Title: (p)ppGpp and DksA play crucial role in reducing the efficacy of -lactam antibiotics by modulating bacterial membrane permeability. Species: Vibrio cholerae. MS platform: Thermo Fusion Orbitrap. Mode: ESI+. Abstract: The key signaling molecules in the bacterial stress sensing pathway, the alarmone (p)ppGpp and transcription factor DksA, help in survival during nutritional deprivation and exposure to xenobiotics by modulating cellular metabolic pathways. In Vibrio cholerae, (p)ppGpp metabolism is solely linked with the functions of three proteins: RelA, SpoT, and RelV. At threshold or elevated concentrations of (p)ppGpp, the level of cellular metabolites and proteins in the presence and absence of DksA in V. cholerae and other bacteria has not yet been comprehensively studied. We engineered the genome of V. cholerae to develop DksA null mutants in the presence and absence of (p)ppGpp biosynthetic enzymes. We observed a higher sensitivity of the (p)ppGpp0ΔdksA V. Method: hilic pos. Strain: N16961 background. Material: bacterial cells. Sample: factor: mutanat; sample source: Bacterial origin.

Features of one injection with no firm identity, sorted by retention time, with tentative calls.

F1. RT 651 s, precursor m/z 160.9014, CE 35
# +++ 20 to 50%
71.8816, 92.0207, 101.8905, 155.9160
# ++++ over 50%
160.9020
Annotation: Likely inorganic or metal-containing ion. Estimated probability 0.65.

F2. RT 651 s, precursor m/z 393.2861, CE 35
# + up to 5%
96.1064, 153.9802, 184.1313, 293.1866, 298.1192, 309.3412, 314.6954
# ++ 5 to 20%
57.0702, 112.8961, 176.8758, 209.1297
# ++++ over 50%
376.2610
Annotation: Tentatively CC(C)(C)C(=O)Nc1cc(NC(=O)C(C)(C)C)cc(NC(=O)C(C)(C)C)c1 or a related isomer (C21H33N3O3, [M+NH4]+). Estimated probability 0.51.
Peak assignments: m/z 57.0702 C4H9+; m/z 209.1297 C11H17N2O2+; m/z 293.1866 C16H25N2O3+; m/z 376.2610 C21H34N3O3+ (NH3 lost)
Structure candidates for C21H33N3O3 [M+NH4]+, most likely first: CC(C)(C)C(=O)Nc1cc(NC(=O)C(C)(C)C)cc(NC(=O)C(C)(C)C)c1: 42%; not listed: 58%

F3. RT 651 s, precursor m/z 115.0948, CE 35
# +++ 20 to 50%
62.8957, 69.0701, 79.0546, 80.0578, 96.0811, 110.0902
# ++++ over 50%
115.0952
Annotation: The ion is C6H12NO+. What was isolated is the M+1 isotope of that ion. The spectrum may be mixed.

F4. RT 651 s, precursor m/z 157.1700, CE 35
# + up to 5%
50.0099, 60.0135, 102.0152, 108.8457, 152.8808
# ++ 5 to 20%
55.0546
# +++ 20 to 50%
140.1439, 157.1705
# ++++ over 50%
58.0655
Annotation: Tentatively 4-Amino-2,2,6,6-tetramethylpyridine, CC1(C)CC(N)CC(C)(C)N1 (C9H20N2, [M+H]+). Class: Piperidines. Estimated probability 0.65.
Peak assignments: m/z 55.0546 C4H7+; m/z 58.0655 C3H8N+ (C6H13N lost); m/z 140.1439 C9H18N+ (NH3 lost); m/z 157.1705 C9H21N2+ (precursor)
Structure candidates for C9H20N2 [M+H]+, most likely first: 4-Amino-2,2,6,6-tetramethylpyridine, CC1(C)CC(N)CC(C)(C)N1: 65%; not listed: 35%

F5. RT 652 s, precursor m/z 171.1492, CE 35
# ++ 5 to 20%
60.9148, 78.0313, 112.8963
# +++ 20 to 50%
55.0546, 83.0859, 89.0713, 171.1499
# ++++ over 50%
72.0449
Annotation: Tentatively 3-Cyclohexyl-1,1-dimethylurea, CN(C)C(=O)NC1CCCCC1 (C9H18N2O, [M+H]+). Estimated probability 0.59.
Peak assignments: m/z 55.0546 C4H7+; m/z 72.0449 C3H6NO+ (C6H13N lost); m/z 83.0859 C6H11+ (C3H8N2O lost); m/z 89.0713 C3H9N2O+ (C6H10 lost); m/z 171.1499 C9H19N2O+ (precursor)
Structure candidates for C9H18N2O [M+H]+, most likely first: 3-Cyclohexyl-1,1-dimethylurea, CN(C)C(=O)NC1CCCCC1: 59%; N,N,4,4,6-pentamethyl-5,6-dihydro-1,3-oxazin-2-amine, CC1CC(C)(C)N=C(N(C)C)O1: 5%; not listed: 36%

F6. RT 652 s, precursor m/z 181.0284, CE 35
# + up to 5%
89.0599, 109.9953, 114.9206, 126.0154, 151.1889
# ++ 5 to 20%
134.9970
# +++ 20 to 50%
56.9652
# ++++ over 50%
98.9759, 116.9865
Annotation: Likely inorganic or metal-containing ion. Estimated probability 0.80.

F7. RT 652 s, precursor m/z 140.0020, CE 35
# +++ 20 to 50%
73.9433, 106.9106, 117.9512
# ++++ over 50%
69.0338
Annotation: Likely inorganic or metal-containing ion. Estimated probability 0.65.

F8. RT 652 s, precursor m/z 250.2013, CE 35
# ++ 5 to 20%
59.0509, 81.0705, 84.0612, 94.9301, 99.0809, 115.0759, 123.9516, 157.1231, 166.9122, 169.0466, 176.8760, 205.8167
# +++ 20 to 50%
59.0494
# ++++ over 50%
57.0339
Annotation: Best ion formula, uncertain: C12H28NO4+. Estimated probability 0.67.
Peak assignments: m/z 57.0339 C3H5O+; m/z 59.0494 C3H7O+; m/z 81.0705 C6H9+; m/z 99.0809 C6H11O+; m/z 115.0759 C6H11O2+; m/z 157.1231 C9H17O2+ (C3H11NO2 lost)
Structure candidates for C12H24O4 [M+NH4]+, most likely first: C=CCOCC(C)OCC(C)OCC(C)O: 31%; 2-[2-(2-prop-2-enoxypropoxy)propoxy]propan-1-ol, C=CCOC(C)COC(C)COC(C)CO: 5%; not listed: 64%
